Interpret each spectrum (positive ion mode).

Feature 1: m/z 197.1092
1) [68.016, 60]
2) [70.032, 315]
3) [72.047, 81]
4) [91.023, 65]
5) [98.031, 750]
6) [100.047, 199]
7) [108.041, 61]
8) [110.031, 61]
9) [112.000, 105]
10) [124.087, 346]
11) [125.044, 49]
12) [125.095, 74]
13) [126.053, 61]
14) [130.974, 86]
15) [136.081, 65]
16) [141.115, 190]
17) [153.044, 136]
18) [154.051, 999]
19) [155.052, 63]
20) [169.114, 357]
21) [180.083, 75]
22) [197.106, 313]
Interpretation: Losses from the precursor: CO to 169.114. Eluted at 4.1 min.

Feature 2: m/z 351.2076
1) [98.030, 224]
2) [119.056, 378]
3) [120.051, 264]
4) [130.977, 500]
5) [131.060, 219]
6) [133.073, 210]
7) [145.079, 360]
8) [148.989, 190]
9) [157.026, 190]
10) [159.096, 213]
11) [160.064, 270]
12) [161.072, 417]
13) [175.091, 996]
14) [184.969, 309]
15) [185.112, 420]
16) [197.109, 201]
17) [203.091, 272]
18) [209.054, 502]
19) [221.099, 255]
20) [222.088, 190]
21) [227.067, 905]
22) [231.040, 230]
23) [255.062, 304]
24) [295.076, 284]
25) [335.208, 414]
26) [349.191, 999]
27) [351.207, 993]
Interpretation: Best ion formula, uncertain: C22H27N2O2+. Some main peaks are unassigned, so the spectrum may be mixed. Eluted at 4.3 min.

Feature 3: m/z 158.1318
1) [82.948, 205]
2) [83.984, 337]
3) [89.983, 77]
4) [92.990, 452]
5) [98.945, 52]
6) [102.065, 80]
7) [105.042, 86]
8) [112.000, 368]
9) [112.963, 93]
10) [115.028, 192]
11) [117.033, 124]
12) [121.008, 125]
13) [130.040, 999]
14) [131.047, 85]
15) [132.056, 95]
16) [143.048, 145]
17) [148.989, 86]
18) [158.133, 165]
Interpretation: No annotation. Eluted at 4.1 min.

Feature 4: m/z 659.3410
1) [70.032, 107]
2) [120.054, 164]
3) [141.078, 209]
4) [155.060, 41] <C10H7N2+>
5) [169.076, 383] <C11H9N2+>
6) [170.080, 41]
7) [183.130, 65]
8) [199.090, 235]
9) [211.127, 58]
10) [217.117, 106]
11) [227.086, 482]
12) [228.090, 58]
13) [229.102, 155]
14) [229.139, 89]
15) [244.114, 42] <C6H18N3O7+>
16) [245.111, 109] <C8H15N5O4+•>
17) [247.115, 81] <C7H15N6O4+>
18) [298.144, 66] <C18H20NO3+>
19) [316.155, 85]
20) [326.162, 63] <C17H20N5O2+>
21) [344.172, 999] <C17H22N5O3+>
22) [345.176, 186]
23) [374.163, 38]
24) [413.212, 44]
25) [491.247, 149] <C19H35N6O9+>
26) [588.304, 42] <C29H42N5O8+ (loss of C3H5NO)>
27) [657.366, 40]
28) [659.341, 296] <C32H47N6O9+ (precursor)>
Interpretation: Best ion formula, uncertain: C32H47N6O9+. The call may need more than this one scan. Estimated probability 0.77. Eluted at 3.0 min.
Structure candidates for C32H46N6O9 [M+H]+, most likely first: CC(N)C(=O)N1CCCC1C(=O)NC(Cc1ccccc1)C(=O)N1CCCC1C(=O)NC(CCC(=O)O)C(=O)NC(C(=O)O)C(C)C (in silico) 0.17 | other 0.83

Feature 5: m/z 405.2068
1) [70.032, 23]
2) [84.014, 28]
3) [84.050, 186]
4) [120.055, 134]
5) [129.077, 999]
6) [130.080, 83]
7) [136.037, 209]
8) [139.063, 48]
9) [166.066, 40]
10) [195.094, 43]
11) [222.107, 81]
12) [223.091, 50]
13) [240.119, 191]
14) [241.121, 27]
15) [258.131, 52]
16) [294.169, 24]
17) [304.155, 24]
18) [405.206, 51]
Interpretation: Reads as magnesium adduct ion (MgC14H34N2O8Na+). Estimated probability 0.58. Eluted at 2.4 min.

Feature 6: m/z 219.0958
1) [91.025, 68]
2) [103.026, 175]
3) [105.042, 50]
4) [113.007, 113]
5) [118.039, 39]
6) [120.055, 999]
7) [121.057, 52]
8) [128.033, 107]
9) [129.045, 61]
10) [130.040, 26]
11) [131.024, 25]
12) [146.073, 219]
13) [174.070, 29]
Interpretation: Losses from the precursor: C3H9NO2 to 128.033. Small ions: 129.045 C8H5N2+. Eluted at 2.5 min.

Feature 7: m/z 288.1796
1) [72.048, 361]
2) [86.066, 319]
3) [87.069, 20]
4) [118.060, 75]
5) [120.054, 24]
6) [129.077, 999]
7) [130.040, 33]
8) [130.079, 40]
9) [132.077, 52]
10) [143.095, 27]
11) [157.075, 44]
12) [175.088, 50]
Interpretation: Reads as magnesium adduct ion (MgC13H28O5+). Estimated probability 0.64. Eluted at 2.4 min.

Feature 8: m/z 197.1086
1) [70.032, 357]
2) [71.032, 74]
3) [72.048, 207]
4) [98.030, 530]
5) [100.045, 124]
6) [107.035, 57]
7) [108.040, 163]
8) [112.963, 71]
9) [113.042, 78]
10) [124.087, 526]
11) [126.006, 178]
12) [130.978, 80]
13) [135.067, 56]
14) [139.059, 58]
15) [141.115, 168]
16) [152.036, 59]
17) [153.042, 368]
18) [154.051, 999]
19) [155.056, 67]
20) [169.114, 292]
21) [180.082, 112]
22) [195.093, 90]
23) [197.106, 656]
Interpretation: Losses from the precursor: NH3 to 180.082, CO to 169.114. Eluted at 4.1 min.

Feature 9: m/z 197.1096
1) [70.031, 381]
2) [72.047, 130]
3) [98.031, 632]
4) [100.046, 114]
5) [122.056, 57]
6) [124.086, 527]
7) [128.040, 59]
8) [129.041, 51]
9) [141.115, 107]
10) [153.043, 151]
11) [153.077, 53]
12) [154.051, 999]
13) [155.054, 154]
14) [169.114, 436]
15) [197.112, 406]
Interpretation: Losses from the precursor: CO to 169.114. Eluted at 3.9 min.

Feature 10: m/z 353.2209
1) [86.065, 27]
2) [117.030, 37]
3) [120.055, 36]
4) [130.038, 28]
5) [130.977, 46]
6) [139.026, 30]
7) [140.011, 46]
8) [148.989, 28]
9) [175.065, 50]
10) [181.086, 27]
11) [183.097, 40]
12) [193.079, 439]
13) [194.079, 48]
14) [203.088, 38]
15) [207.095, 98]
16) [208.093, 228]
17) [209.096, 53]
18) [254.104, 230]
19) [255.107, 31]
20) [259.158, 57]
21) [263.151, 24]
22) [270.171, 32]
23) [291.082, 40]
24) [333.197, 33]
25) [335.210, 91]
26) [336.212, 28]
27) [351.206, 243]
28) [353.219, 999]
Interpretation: Losses from the precursor: H2O to 335.210. Small ions: 120.055 C6H6N3+. Eluted at 4.1 min.

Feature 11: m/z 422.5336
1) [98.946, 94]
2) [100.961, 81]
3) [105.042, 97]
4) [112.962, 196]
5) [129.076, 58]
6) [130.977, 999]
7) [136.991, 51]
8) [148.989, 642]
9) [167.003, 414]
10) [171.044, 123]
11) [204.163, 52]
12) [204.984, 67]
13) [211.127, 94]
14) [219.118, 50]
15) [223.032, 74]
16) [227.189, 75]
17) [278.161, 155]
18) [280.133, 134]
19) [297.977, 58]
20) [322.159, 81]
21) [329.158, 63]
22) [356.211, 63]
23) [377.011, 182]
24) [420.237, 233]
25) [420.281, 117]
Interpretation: Likely inorganic or metal-containing ion. Estimated probability 0.80. Eluted at 4.5 min.

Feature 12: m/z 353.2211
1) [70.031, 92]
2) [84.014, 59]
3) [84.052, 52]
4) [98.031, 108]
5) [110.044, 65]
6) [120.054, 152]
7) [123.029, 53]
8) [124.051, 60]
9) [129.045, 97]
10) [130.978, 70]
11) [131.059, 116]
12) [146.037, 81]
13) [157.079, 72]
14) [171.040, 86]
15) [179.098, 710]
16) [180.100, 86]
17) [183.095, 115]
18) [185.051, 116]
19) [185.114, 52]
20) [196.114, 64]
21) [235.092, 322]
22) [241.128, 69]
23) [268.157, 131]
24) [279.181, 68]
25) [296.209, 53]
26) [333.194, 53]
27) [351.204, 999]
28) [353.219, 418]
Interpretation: Small ions: 129.045 C8H5N2+, 124.051 C5H6N3O+. Eluted at 3.9 min.

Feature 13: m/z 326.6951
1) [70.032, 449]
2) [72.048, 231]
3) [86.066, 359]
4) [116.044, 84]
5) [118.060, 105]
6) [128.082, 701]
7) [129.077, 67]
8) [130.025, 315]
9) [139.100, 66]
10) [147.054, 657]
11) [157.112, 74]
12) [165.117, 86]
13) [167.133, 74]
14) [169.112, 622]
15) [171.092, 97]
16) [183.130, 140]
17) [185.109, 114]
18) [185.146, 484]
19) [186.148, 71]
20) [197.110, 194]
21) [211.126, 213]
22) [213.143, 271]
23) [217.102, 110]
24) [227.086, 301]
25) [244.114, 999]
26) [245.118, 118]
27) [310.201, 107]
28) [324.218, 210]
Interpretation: Unassigned. Eluted at 2.8 min.

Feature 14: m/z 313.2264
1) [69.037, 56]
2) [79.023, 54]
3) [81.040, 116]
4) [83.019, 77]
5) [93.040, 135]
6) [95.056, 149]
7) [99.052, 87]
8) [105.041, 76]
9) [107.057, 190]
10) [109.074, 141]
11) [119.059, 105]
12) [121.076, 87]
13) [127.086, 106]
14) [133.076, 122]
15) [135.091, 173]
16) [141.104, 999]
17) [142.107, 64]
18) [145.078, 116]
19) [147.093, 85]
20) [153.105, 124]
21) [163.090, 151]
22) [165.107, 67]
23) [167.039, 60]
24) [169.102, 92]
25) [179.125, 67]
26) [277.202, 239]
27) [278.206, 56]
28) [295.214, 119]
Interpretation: Small ions: 133.076 C8H9N2+, 127.086 C6H11N2O+, 121.076 C7H9N2+. Eluted at 4.1 min.

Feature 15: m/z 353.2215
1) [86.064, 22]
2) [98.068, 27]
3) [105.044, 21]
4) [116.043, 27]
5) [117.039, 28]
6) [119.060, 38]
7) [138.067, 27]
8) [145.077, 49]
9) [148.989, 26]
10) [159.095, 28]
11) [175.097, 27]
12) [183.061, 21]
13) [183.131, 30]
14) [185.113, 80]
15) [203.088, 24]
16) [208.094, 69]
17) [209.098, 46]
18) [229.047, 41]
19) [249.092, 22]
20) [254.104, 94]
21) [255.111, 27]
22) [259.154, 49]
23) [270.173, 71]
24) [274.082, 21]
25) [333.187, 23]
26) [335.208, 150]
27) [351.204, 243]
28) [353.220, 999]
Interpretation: Small ions: 145.077 C9H9N2+. Eluted at 4.1 min.

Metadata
Species named by the depositors: Skin microbe isolates
MS platform: impact HD
Preparation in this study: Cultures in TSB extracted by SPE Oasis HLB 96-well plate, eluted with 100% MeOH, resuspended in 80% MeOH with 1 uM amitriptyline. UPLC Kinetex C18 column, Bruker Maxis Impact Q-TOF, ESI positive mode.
Extract: SPE HLB, 100% MeOH elution
Material: culture extract of skin isolate
Setting: human skin isolate
Medium: TSB
Data set: Human Skin Microbiome Isolates
